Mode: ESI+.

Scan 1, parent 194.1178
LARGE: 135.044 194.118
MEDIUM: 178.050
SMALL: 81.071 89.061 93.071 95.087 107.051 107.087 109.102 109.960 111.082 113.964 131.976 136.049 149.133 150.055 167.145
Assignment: Ion C11H16NO2+, likely [M+H]+ of C11H15NO2; structure open. Elutes at 4.3 min.
Peak formulas, by exact mass: 194.118 precursor; 150.055 C8H8NO2+ (C3H8 lost); 135.044 C8H7O2+ (C3H9N lost); 109.102 C8H13+ (C3H3NO2 lost)

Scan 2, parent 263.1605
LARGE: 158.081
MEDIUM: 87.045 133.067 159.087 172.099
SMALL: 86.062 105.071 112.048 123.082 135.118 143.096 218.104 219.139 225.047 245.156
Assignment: Best ion formula, uncertain: C11H23N2O5+. A better scan would help confirm this. Elutes at 4.3 min.
Peak formulas, by exact mass: 172.099 C11H12N2+•; 158.081 C7H12NO3+; 87.045 C4H7O2+

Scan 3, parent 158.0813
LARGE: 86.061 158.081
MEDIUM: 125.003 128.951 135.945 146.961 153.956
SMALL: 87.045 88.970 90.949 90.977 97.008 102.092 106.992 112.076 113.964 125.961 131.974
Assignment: Ion formula C7H12NO3+; adduct and structure open. Another ion of the same compound would help confirm this. Elutes at 4.3 min.

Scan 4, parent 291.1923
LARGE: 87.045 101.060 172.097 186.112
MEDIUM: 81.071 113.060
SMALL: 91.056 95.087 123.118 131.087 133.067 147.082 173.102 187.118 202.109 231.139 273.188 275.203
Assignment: Fragments with one fitting formula: 113.060 C6H9O2+, 101.060 C5H9O2+, 87.045 C4H7O2+. No formula scored well. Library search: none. Elutes at 4.3 min.

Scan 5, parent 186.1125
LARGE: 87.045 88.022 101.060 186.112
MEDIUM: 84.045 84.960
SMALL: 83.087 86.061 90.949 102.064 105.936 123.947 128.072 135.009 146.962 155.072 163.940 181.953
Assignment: Best ion formula, uncertain: C9H16NO3+. Elutes at 4.3 min.
Peak formulas, by exact mass: 186.112 precursor; 155.072 C8H11O3+ (CH5N lost); 101.060 C5H9O2+ (C4H7NO lost); 87.045 C4H7O2+ (C5H9NO lost); 86.061 C4H8NO+; 84.045 C4H6NO+

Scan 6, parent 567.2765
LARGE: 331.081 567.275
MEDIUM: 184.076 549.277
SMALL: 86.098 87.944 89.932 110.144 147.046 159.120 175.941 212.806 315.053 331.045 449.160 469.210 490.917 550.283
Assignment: Best ion formula, uncertain: C27H44NaO11+. A better scan would help confirm this. Much of the strong signal is not assigned to this ion. Elutes at 4.4 min.

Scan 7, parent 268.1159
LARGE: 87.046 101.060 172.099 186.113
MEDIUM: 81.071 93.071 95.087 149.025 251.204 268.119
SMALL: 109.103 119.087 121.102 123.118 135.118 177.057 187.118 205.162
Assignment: Best ion formula, uncertain: C11H19NNaO5+. Another ion of the same compound would help confirm this. Elutes at 4.4 min.

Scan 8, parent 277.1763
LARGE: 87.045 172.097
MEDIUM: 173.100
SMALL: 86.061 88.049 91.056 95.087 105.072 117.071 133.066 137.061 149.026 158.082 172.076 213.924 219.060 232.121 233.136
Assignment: Best ion formula, uncertain: C12H25N2O5+. Elutes at 4.4 min.
Peak formulas, by exact mass: 172.097 C8H14NO3+; 158.082 C7H12NO3+; 87.045 C4H7O2+

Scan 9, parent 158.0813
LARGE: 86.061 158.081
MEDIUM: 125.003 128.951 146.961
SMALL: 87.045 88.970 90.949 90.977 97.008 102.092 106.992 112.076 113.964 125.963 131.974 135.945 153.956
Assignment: Best ion formula, uncertain: C7H12NO3+. Another ion of the same compound would help confirm this. Elutes at 4.4 min.

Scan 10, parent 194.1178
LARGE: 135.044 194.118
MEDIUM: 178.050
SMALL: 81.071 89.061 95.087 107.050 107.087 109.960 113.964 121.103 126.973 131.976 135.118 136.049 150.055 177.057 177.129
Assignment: Ion C11H16NO2+, likely [M+H]+ of C11H15NO2; structure open. Elutes at 4.5 min.
Peak formulas, by exact mass: 194.118 precursor; 150.055 C8H8NO2+ (C3H8 lost); 135.044 C8H7O2+ (C3H9N lost); 107.050 C7H7O+ (C4H9NO lost)

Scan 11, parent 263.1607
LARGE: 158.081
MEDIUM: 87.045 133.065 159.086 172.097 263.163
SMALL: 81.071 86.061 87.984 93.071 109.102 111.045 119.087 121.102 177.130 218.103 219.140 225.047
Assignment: Best ion formula, uncertain: C11H23N2O5+. A better scan would help confirm this. Elutes at 4.5 min.
Peak formulas, by exact mass: 263.163 precursor; 172.097 C8H14NO3+ (C3H9NO2 lost); 158.081 C7H12NO3+; 133.065 C9H9O+; 87.045 C4H7O2+

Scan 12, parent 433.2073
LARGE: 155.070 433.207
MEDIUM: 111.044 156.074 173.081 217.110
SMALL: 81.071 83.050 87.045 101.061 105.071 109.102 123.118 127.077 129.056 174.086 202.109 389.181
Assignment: [M+H]+ of C20H32O10; a weak lead is 1,4,7,14,17,20-hexaoxacyclohexacosane-8,13,21,26-tetrone, O=C1CCCCC(=O)OCCOCCOC(=O)CCCCC(=O)OCCOCCO1 or something close to it. A better scan would help confirm this. Elutes at 4.5 min.
Ranked candidates for C20H32O10 [M+H]+: 30% 1,4,7,14,17,20-hexaoxacyclohexacosane-8,13,21,26-tetrone, O=C1CCCCC(=O)OCCOCCOC(=O)CCCCC(=O)OCCOCCO1; 70% none of these
Peak formulas, by exact mass: 433.207 precursor; 389.181 C18H29O9+ (C2H4O lost); 173.081 C8H13O4+; 155.070 C8H11O3+; 111.044 C6H7O2+

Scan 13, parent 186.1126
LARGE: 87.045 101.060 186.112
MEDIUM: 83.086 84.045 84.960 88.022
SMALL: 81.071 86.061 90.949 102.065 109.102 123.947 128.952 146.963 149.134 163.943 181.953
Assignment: Best ion formula, uncertain: C9H16NO3+. Elutes at 4.5 min.
Peak formulas, by exact mass: 186.112 precursor; 109.102 C8H13+ (CH3NO3 lost); 101.060 C5H9O2+ (C4H7NO lost); 87.045 C4H7O2+ (C5H9NO lost); 86.061 C4H8NO+; 84.045 C4H6NO+; 83.086 C6H11+; 81.071 C6H9+

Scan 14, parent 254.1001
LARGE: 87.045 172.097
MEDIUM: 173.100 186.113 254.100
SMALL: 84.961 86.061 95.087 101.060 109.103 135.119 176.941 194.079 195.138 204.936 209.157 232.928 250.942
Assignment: [M+Na]+ of C10H17NO5; best candidate, uncertain: 2-[acetyl(2-acetyloxyethyl)amino]ethyl acetate, CC(=O)OCCN(CCOC(C)=O)C(C)=O. Likely class: Carboxylic acids and derivatives. Elutes at 4.5 min.
Ranked candidates for C10H17NO5 [M+Na]+: 63% 2-[acetyl(2-acetyloxyethyl)amino]ethyl acetate, CC(=O)OCCN(CCOC(C)=O)C(C)=O; 37% none of these
Peak formulas, by exact mass: 254.100 precursor; 194.079 C8H13NNaO3+ (C2H4O2 lost); 186.113 C9H16NO3+ (CHNaO2 lost); 172.097 C8H14NO3+ (C2H3NaO2 lost); 101.060 C5H9O2+; 87.045 C4H7O2+

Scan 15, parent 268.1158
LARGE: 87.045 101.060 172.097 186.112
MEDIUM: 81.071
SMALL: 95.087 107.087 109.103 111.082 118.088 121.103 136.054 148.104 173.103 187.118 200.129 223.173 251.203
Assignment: Best ion formula, uncertain: C11H19NNaO5+. Another ion of the same compound would help confirm this. Elutes at 4.5 min.
Peak formulas, by exact mass: 200.129 C10H18NO3+ (CHNaO2 lost); 186.112 C9H16NO3+ (C2H3NaO2 lost); 172.097 C8H14NO3+ (C3H5NaO2 lost); 118.088 C5H12NO2+; 107.087 C8H11+; 101.060 C5H9O2+; 95.087 C7H11+; 87.045 C4H7O2+; 81.071 C6H9+

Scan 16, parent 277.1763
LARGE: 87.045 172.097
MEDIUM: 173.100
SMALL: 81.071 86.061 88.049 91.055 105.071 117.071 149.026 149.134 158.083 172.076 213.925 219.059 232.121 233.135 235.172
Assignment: Best ion formula, uncertain: C12H25N2O5+. Elutes at 4.5 min.
Peak formulas, by exact mass: 172.097 C8H14NO3+; 87.045 C4H7O2+

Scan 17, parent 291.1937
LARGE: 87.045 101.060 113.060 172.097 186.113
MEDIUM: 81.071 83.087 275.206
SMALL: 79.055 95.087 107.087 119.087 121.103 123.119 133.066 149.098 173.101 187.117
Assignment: Best ion formula, uncertain: C18H27O3+. Elutes at 4.5 min.

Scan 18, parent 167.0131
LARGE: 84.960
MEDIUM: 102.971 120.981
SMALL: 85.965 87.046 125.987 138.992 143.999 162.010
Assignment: Reads as inorganic or metal-containing ion. Elutes at 4.6 min.

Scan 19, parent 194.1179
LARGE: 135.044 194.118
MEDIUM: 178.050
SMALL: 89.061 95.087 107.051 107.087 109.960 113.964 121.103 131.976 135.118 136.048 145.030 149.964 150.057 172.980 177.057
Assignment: Ion formula C11H16NO2+; adduct and structure open. A better scan would help confirm this. Elutes at 4.6 min.
Peak formulas, by exact mass: 194.118 precursor; 135.044 C8H7O2+ (C3H9N lost)

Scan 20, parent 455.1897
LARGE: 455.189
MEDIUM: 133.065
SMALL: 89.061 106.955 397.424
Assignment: [M+Na]+ of C20H32O10; best candidate, uncertain: 1,4,7,14,17,20-hexaoxacyclohexacosane-8,13,21,26-tetrone, O=C1CCCCC(=O)OCCOCCOC(=O)CCCCC(=O)OCCOCCO1. Another ion of the same compound would help confirm this. Elutes at 4.6 min.
Peak formulas, by exact mass: 455.189 precursor; 133.065 C9H9O+

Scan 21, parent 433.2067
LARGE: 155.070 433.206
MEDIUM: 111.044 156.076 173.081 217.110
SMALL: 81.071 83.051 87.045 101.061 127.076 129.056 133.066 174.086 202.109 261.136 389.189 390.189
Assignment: Best ion formula, uncertain: C20H33O10+. Another ion of the same compound would help confirm this. Elutes at 4.6 min.
Peak formulas, by exact mass: 433.206 precursor; 173.081 C8H13O4+; 155.070 C8H11O3+; 127.076 C7H11O2+; 111.044 C6H7O2+

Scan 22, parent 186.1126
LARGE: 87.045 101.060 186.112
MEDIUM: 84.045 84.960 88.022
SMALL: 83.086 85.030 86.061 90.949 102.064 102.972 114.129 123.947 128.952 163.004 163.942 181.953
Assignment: Best ion formula, uncertain: C9H16NO3+. Elutes at 4.6 min.
Peak formulas, by exact mass: 186.112 precursor; 101.060 C5H9O2+ (C4H7NO lost); 87.045 C4H7O2+ (C5H9NO lost); 86.061 C4H8NO+; 84.045 C4H6NO+; 83.086 C6H11+

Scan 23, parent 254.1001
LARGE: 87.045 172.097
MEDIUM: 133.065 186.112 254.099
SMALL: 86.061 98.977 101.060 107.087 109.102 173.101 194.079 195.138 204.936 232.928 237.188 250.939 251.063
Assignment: [M+Na]+ of C10H17NO5; best candidate, uncertain: 2-[acetyl(2-acetyloxyethyl)amino]ethyl acetate, CC(=O)OCCN(CCOC(C)=O)C(C)=O. Elutes at 4.6 min.
Ranked candidates for C10H17NO5 [M+Na]+: 62% 2-[acetyl(2-acetyloxyethyl)amino]ethyl acetate, CC(=O)OCCN(CCOC(C)=O)C(C)=O; 38% none of these
Peak formulas, by exact mass: 254.099 precursor; 194.079 C8H13NNaO3+ (C2H4O2 lost); 186.112 C9H16NO3+ (CHNaO2 lost); 172.097 C8H14NO3+ (C2H3NaO2 lost); 133.065 C9H9O+; 109.102 C8H13+; 101.060 C5H9O2+; 87.045 C4H7O2+

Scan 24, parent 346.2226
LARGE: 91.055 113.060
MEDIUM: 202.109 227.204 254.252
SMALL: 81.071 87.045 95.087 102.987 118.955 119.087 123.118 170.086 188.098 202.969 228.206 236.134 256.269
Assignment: Ion C17H32NO6+, likely [M+NH4]+ of C17H28O6; structure open. Elutes at 4.6 min.
Ranked candidates for C17H28O6 [M+NH4]+: 8% C=C(C)C(=O)OCCOCCCCCOCCOC(=O)C(=C)C (in silico); 3% C=C(C)C(=O)OCCOCC(C)(C)COCCOC(=O)C(=C)C; 89% none of these
Peak formulas, by exact mass: 113.060 C6H9O2+; 95.087 C7H11+; 91.055 C7H7+; 87.045 C4H7O2+; 81.071 C6H9+

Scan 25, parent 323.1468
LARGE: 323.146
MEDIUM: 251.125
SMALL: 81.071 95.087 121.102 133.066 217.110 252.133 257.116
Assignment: Best ion formula, uncertain: C15H24NaO6+. A better scan would help confirm this. Elutes at 4.6 min.
Peak formulas, by exact mass: 323.146 precursor; 251.125 C12H20NaO4+ (C3H4O2 lost); 121.102 C9H13+

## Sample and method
Source: Zea mays
Instrument: Q-Exactive
Method: Q-Exactive LC-MS/MS
Health: infected
Dataset: 3D-Maize I
